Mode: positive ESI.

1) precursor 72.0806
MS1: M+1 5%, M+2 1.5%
strong (>30%): 55.0541 [C4H7+ (loss of NH3)] 72.0807 [precursor]
medium (5-30%): 57.0572
Best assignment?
Ion formula C4H10N+; adduct and structure open. May be an in-source fragment. Elutes at 7.0 min. CE 50.

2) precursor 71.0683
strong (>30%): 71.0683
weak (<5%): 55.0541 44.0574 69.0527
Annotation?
Ion formula C4H8N+; adduct and structure open. What was isolated is the M+1 isotope of that ion. Elutes at 7.0 min. CE 50.

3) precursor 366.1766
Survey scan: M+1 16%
strong (>30%): 110.0712 [C5H8N3+] 221.1032 [C10H13N4O2+]
medium (5-30%): 176.0815 [C9H10N3O+] 249.0987 [C11H13N4O3+] 84.0443 [C4H6NO+] 95.0605 [C5H7N2+]
weak (<5%): 166.0612 [C7H8N3O2+] 156.0771 [C6H10N3O2+]
Which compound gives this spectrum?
Tentatively CC(C)C(NC(=O)C(Cc1cnc[nH]1)NC(=O)C(N)CCC(=O)O)C(=O)O or a related isomer (C16H25N5O6, [M+H-H2O]+). Class: Polypeptides. Elutes at 7.0 min. CE 50.
Candidates, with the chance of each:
- CC(C)C(NC(=O)C(Cc1cnc[nH]1)NC(=O)C1CCC(=O)N1)C(=O)O as [M+H]+ (in silico): 0.13
- CC(C)C(NC(=O)C(Cc1cnc[nH]1)NC(=O)C(N)CCC(=O)O)C(=O)O as [M+H-H2O]+: 0.12
- none of these: 0.75

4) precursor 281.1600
strong (>30%): 72.0807 [C4H10N+] 95.0602 [C5H7N2+]
medium (5-30%): 55.0541 [C4H7+] 122.0711 [C6H8N3+] 110.0711 [C5H8N3+] 107.0603 [C6H7N2+] 136.0757 [C8H10NO+] 165.0541 [C9H9O3+]
weak (<5%): 98.0961 [C6H12N+] 182.0802 [C9H12NO3+ (loss of C4H9N3)]
What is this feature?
Best ion formula, uncertain: C13H21N4O3+. This ion alone may not settle the call. The spectrum may be mixed. Elutes at 7.0 min. CE 50.

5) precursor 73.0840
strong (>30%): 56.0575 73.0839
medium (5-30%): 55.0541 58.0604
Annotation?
Ion formula C4H10N+; adduct and structure open. What was isolated is the M+1 isotope of that ion. Elutes at 7.0 min. CE 50.

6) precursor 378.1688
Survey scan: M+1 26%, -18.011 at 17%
strong (>30%): 72.0807 [C4H10N+] 84.0443 [C4H6NO+] 104.0527 [C4H10NS+]
medium (5-30%): 183.1129 [C9H15N2O2+] 150.0580 [C5H12NO2S+] 102.0550 [C4H8NO2+] 201.1233 [C9H17N2O3+] 56.0495 [C3H6N+] 158.0965 [C11H12N+] 157.0604 [C6H9N2O3+] 138.0909 [C8H12NO+] 55.0541 [C4H7+] 61.0105 [C2H5S+] 133.0321 [C5H9O2S+] 84.0809 [C5H10N+] 172.1038 192.0039
Best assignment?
C15H28N3O6S+; most likely C15H27N3O6S as [M+H]+. No structure assigned. Elutes at 7.0 min. CE 50.
Candidates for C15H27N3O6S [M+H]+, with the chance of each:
- Glu-Val-Met, CSCCC(NC(=O)C(NC(=O)C(N)CCC(=O)O)C(C)C)C(=O)O: 0.06
- Glu-Met-Val, CSCCC(NC(=O)C(N)CCC(=O)O)C(=O)NC(C(=O)O)C(C)C: 0.06
- Met-Glu-Val, CSCCC(N)C(=O)NC(CCC(=O)O)C(=O)NC(C(=O)O)C(C)C: 0.04
- Val-Glu-Met, CSCCC(NC(=O)C(CCC(=O)O)NC(=O)C(N)C(C)C)C(=O)O: 0.03
- none of these: 0.81

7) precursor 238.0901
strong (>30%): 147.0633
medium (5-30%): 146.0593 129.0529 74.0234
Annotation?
Ion formula C11H13N2O4+; adduct and structure open. What was isolated is the M+1 isotope of that ion. Elutes at 7.0 min. CE 50.

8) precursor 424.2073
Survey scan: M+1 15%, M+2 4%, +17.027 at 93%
strong (>30%): 136.0755 [C8H10NO+]
medium (5-30%): 91.0541 [C7H7+] 86.0963 [C5H12N+] 84.0442 [C4H6NO+] 119.0491 [C8H7O+] 265.1180 [C13H17N2O4+] 102.0548 [C4H8NO2+] 243.1340 [C11H19N2O4+] 132.1017 [C6H14NO2+] 197.1282 [C10H17N2O2+]
Identity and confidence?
Tentatively Tyr-Ile-Glu, CCC(C)C(NC(=O)C(N)Cc1ccc(O)cc1)C(=O)NC(CCC(=O)O)C(=O)O or a related isomer (C20H29N3O7, [M+H]+). Class: Polypeptides. Elutes at 7.1 min. CE 50.
Candidates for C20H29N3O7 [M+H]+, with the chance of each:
- Tyr-Leu-Glu, CC(C)CC(NC(=O)C(N)Cc1ccc(O)cc1)C(=O)NC(CCC(=O)O)C(=O)O: 0.30
- Tyr-Ile-Glu, CCC(C)C(NC(=O)C(N)Cc1ccc(O)cc1)C(=O)NC(CCC(=O)O)C(=O)O: 0.05
- Tyr-Glu-Leu, CC(C)CC(NC(=O)C(CCC(=O)O)NC(=O)C(N)Cc1ccc(O)cc1)C(=O)O: 0.03
- none of these: 0.62

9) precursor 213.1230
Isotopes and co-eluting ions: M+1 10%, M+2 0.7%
strong (>30%): 70.0650 [C4H8N+]
medium (5-30%): 116.0705 [C5H10NO2+ (loss of C5H7NO)] 213.1233 [precursor]
Annotation?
Tentatively Pro-Pro, O=C(O)C1CCCN1C(=O)C1CCCN1 or a related isomer (C10H16N2O3, [M+H]+). Class: Carboxylic acids and derivatives. Elutes at 7.1 min. CE 50.
Candidates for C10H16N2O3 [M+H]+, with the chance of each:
- Pro-Pro, O=C(O)C1CCCN1C(=O)C1CCCN1: 0.60
- none of these: 0.40

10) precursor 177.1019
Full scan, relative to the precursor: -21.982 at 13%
strong (>30%): 120.0806 [C8H10N+ (loss of C2H3NO)]
medium (5-30%): 103.0544 [C8H7+ (loss of C2H6N2O)]
What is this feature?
C10H13N2O+; most likely C10H12N2O as [M+H]+. No structure assigned. Elutes at 7.1 min. CE 50.

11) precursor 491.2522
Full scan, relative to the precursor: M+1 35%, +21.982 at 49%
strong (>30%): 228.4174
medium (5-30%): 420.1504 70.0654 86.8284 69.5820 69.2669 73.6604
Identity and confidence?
Best ion formula, uncertain: C21H37N4O9+. What was isolated is the M+2 isotope of that ion. Elutes at 7.1 min. CE 50.

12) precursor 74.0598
strong (>30%): 74.0599 [precursor] 56.0494 [C3H6N+ (loss of H2O)] 57.0335 [C3H5O+ (loss of NH3)]
medium (5-30%): 46.0652 [C2H8N+ (loss of CO)] 42.0127 59.6279
Best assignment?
C3H8NO+; most likely C3H7NO as [M+H]+. No structure assigned. Elutes at 7.1 min. CE 50.
Candidates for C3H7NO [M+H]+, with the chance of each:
- Aminoacetone, CC(=O)CN: 0.39
- Propanamide, CCC(N)=O: 0.09
- 2-aminoprop-2-en-1-ol, C=C(N)CO: 0.03
- none of these: 0.49

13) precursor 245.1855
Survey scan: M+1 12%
strong (>30%): 86.0963 [C5H12N+] 70.0650 [C4H8N+]
medium (5-30%): 69.0697 [C5H9+]
Best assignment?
Tentatively H-Leu-Ile-OH, CCC(C)C(NC(=O)C(N)CC(C)C)C(=O)O or a related isomer (C12H24N2O3, [M+H]+). Class: Carboxylic acids and derivatives. Elutes at 7.1 min. CE 50.

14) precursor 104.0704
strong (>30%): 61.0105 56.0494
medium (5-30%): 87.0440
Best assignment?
C4H10NO2+; most likely C4H9NO2 as [M+H]+. No structure assigned. Some main peaks are unassigned, so the spectrum may be mixed. The spectrum may be mixed. Elutes at 7.1 min. CE 50.

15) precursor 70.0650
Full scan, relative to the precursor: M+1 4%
strong (>30%): 70.0650 [precursor]
weak (<5%): 43.0541 [C3H7+ (loss of HCN)] 68.0493 41.0385 [C3H5+ (loss of CH3N)]
Best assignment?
Ion formula C4H8N+; adduct and structure open. Elutes at 7.1 min. CE 50.

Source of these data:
Mass spectrometer: Thermo Orbitrap Exploris 240
Run type: pooled QC
Run details: material: Bacterial cells
Study: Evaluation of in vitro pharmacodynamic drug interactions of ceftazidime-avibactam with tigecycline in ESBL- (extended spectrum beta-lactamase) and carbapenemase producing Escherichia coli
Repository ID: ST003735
